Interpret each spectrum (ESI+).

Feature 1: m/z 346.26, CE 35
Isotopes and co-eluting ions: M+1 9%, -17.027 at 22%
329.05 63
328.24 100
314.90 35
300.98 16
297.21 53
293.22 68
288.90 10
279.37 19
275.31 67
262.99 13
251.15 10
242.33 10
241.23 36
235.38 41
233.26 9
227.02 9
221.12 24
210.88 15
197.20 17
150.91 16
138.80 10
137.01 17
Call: Best ion formula, uncertain: C18H36NO5+. The call may need more than this one scan. RT = 4208 s

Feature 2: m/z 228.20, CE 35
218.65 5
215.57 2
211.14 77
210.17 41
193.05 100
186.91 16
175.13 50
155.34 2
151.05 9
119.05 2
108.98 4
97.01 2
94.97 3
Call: Best ion formula, uncertain: C13H26NO2+. This scan alone may not settle the call. RT = 4211 s

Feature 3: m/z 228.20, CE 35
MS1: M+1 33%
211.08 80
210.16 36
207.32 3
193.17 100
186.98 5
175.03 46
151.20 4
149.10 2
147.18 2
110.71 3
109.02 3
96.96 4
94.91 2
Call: Best ion formula, uncertain: C13H26NO2+. This scan alone may not settle the call. RT = 4212 s

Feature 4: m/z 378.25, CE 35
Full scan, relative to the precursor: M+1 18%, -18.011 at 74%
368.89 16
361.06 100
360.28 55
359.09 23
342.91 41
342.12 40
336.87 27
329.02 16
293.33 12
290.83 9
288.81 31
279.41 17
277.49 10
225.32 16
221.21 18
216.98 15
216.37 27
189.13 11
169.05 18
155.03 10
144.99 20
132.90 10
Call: Best ion formula, uncertain: C18H36NO7+. The call may need more than this one scan. RT = 4214 s

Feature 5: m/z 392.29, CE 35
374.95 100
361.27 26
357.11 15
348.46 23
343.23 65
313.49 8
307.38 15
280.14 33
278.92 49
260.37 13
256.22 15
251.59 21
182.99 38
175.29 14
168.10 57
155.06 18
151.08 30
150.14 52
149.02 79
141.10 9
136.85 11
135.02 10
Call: Best ion formula, uncertain: C22H38N3O3+. The call may need more than this one scan. The spectrum may be mixed. RT = 4219 s

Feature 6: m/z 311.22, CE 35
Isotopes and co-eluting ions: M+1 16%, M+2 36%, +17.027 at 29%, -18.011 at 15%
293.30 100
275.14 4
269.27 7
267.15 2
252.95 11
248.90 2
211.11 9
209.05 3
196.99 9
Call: Best ion formula, uncertain: C18H31O4+. The call may need more than this one scan. RT = 4219 s

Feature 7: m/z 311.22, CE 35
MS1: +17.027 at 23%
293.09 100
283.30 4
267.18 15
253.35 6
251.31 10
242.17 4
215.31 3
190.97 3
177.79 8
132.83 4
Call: Best ion formula, uncertain: C18H31O4+. The call may need more than this one scan. RT = 4221 s

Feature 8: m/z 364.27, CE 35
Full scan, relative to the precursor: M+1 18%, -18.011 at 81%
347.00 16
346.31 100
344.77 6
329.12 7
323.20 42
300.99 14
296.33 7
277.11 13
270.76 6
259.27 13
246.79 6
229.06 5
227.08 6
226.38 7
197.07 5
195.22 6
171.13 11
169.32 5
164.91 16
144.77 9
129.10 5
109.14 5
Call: Best ion formula, uncertain: C18H38NO6+. The call may need more than this one scan. RT = 4223 s

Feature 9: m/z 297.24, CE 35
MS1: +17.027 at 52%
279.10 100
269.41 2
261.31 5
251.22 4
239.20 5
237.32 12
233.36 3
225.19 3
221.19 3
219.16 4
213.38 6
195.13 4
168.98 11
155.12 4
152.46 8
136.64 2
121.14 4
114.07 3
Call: Best ion formula, uncertain: C18H33O3+. The call may need more than this one scan. RT = 4224 s

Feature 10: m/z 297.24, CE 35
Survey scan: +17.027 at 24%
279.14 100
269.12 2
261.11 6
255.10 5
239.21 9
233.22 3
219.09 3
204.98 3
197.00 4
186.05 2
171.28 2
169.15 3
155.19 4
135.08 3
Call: Best ion formula, uncertain: C18H33O3+. The call may need more than this one scan. RT = 4226 s

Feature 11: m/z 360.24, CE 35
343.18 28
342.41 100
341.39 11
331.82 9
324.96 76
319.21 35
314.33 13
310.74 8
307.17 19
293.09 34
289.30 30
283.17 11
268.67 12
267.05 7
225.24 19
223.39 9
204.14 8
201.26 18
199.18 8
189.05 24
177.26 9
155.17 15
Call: Best ion formula, uncertain: C18H34NO6+. The call may need more than this one scan. The spectrum may be mixed. RT = 4232 s

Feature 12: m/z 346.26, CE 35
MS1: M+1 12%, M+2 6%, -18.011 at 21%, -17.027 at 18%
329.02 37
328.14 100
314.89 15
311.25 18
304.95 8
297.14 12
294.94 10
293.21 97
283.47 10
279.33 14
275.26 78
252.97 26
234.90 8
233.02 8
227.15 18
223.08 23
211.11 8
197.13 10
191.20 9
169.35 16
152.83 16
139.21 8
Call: Best ion formula, uncertain: C18H36NO5+. The call may need more than this one scan. RT = 4233 s

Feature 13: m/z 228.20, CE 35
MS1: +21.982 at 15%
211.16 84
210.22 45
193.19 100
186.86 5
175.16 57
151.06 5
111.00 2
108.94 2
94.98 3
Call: Best ion formula, uncertain: C13H26NO2+. This scan alone may not settle the call. RT = 4236 s

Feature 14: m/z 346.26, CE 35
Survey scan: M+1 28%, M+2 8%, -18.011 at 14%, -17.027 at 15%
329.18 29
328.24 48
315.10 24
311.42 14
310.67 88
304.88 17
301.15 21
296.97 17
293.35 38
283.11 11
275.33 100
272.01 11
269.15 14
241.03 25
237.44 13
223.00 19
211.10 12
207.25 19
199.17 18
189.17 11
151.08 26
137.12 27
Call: Best ion formula, uncertain: C18H36NO5+. The call may need more than this one scan. RT = 4237 s

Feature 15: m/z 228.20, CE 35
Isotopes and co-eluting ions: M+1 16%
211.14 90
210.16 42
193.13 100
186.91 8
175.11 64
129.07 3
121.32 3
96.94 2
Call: Best ion formula, uncertain: C13H26NO2+. This scan alone may not settle the call. RT = 4238 s

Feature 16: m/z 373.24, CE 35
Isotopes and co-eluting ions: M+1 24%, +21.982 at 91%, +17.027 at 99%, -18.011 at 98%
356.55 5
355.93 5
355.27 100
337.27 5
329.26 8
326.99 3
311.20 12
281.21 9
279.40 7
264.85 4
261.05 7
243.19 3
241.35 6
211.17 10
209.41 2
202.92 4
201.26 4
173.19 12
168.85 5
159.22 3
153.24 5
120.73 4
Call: Best ion formula, uncertain: C23H33O4+. The call may need more than this one scan. RT = 4242 s

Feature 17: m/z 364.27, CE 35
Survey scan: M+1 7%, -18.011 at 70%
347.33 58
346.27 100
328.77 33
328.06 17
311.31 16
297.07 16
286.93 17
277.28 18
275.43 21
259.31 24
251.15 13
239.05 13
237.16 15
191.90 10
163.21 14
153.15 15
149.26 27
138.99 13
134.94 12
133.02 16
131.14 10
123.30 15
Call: Best ion formula, uncertain: C18H38NO6+. The call may need more than this one scan. RT = 4251 s

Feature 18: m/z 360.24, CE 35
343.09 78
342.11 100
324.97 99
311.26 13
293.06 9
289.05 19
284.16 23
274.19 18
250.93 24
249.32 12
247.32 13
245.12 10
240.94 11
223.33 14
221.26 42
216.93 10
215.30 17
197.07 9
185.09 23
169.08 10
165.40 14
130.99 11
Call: Best ion formula, uncertain: C18H34NO6+. The call may need more than this one scan. The spectrum may be mixed. RT = 4254 s

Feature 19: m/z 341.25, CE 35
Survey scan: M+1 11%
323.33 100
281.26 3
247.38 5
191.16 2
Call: Best ion formula, uncertain: C23H33O2+. The call may need more than this one scan. RT = 4255 s

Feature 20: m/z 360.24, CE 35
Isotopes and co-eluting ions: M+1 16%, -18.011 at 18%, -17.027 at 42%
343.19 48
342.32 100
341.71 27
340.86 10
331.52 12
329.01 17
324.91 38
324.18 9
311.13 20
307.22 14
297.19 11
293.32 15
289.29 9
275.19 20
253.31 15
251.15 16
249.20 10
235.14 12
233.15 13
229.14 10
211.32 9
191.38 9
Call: Best ion formula, uncertain: C18H34NO6+. The call may need more than this one scan. RT = 4256 s

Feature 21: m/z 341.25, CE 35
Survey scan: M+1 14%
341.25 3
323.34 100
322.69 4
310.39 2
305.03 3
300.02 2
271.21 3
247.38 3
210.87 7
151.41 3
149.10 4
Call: Best ion formula, uncertain: C23H33O2+. The call may need more than this one scan. RT = 4258 s

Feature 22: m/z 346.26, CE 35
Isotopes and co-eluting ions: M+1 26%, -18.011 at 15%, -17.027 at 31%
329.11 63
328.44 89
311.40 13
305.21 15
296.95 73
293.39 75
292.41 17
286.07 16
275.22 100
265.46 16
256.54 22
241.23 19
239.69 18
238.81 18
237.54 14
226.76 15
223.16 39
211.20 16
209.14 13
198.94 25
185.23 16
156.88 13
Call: Best ion formula, uncertain: C18H36NO5+. The call may need more than this one scan. RT = 4259 s

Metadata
Instrument: LTQ-FT (Thermo Fisher Scientific)
Sample: blank injection
Data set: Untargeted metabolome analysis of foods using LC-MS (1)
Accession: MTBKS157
